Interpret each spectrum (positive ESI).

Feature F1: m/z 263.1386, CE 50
56.049=66 <C3H6N+>
61.011=48
69.070=5 <C5H9+>
70.065=100 <C4H8N+>
86.096=47 <C5H12N+>
103.054=3
104.053=43
116.071=17 <C5H10NO2+>
120.081=38 <C8H10N+>
132.102=4 <C6H14NO2+>
136.076=4 <C8H10NO+>
215.138=3
Assignment: Best ion formula, uncertain: C14H19N2O3+. May be an in-source fragment. The spectrum may be mixed. RT = 128 s

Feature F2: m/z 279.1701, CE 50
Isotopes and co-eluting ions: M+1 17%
86.096=21 <C5H12N+>
103.054=8 <C8H7+>
120.081=100 <C8H10N+>
Assignment: [M+H]+ of C15H22N2O3; a weak lead is H-Phe-Leu-OH, CC(C)CC(NC(=O)C(N)Cc1ccccc1)C(=O)O or something close to it. RT = 128 s

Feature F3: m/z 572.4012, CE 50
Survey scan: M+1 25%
70.065=100 <C4H8N+>
72.081=6 <C4H10N+>
84.993=3
86.096=36 <C5H12N+>
199.181=8 <C11H23N2O+>
229.155=23 <C11H21N2O3+>
362.928=4
407.187=5
Assignment: Best ion formula, uncertain: C28H54N5O7+. A better scan would help confirm this. RT = 128 s

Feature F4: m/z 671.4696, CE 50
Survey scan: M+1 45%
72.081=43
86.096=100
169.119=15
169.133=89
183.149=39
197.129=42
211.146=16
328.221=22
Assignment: Low-mass fragments fit 169.133 C9H17N2O+, 86.096 C5H12N+, 72.081 C4H10N+. Often a marker: 86.096 (leucine or isoleucine immonium); isomers are possible. RT = 128 s

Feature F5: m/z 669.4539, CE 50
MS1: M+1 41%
86.097=92 <C5H12N+>
142.159=31 <C9H20N+>
169.134=65 <C9H17N2O+>
183.149=100 <C10H19N2O+>
211.144=70 <C11H19N2O2+>
261.009=26
427.878=31
Assignment: Best ion formula, uncertain: C33H61N6O8+. RT = 128 s

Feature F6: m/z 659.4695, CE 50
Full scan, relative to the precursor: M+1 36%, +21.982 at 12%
70.065=6 <C4H8N+>
72.081=76 <C4H10N+>
86.096=100 <C5H12N+>
171.150=18 <C9H19N2O+>
185.165=10 <C10H21N2O+>
199.145=10 <C10H19N2O2+>
199.180=22 <C11H23N2O+>
213.160=5 <C11H21N2O2+>
Assignment: Best ion formula, uncertain: C32H63N6O8+. RT = 129 s.
Structure candidates for C16H31N3O4 [2M+H]+, most likely first: Val-Leu-Val, CC(C)CC(NC(=O)C(N)C(C)C)C(=O)NC(C(=O)O)C(C)C (18%); Val-Val-Ile, CCC(C)C(NC(=O)C(NC(=O)C(N)C(C)C)C(C)C)C(=O)O (8%); Val-Ile-Val, CCC(C)C(NC(=O)C(N)C(C)C)C(=O)NC(C(=O)O)C(C)C (5%); Val-Val-Leu, CC(C)CC(NC(=O)C(NC(=O)C(N)C(C)C)C(C)C)C(=O)O (4%); none of these (65%)

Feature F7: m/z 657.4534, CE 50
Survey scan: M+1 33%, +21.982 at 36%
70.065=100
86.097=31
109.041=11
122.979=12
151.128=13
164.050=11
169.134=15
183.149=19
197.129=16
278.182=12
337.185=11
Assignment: Low-mass fragments fit 169.134 C9H17N2O+, 86.097 C5H12N+, 70.065 C4H8N+. Often a marker: 86.097 (leucine or isoleucine immonium), 70.065 (proline immonium); isomers are possible. RT = 128 s

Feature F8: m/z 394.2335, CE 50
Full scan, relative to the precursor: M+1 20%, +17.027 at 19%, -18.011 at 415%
55.054=5 <C4H7+>
72.081=70 <C4H10N+>
86.096=38 <C5H12N+>
91.054=12 <C7H7+>
119.049=11 <C8H7O+>
120.081=4
136.076=100 <C8H10NO+>
185.165=8 <C10H21N2O+>
235.144=17 <C13H19N2O2+>
Assignment: [M+H]+ of C20H31N3O5; a weak lead is Tyr-Val-Leu, CC(C)CC(NC(=O)C(NC(=O)C(N)Cc1ccc(O)cc1)C(C)C)C(=O)O or something close to it. RT = 128 s.
Structure candidates for C20H31N3O5 [M+H]+, most likely first: Tyr-Val-Leu, CC(C)CC(NC(=O)C(NC(=O)C(N)Cc1ccc(O)cc1)C(C)C)C(=O)O (25%); Tyr-Val-Ile, CCC(C)C(NC(=O)C(NC(=O)C(N)Cc1ccc(O)cc1)C(C)C)C(=O)O (7%); none of these (68%)

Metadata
Source: Escherichia coli
MS platform: Thermo Orbitrap Exploris 240
Sample: treatment: untreated growth control; material: culture supernatant; time: 2 h; strain: clinical isolate
Dataset: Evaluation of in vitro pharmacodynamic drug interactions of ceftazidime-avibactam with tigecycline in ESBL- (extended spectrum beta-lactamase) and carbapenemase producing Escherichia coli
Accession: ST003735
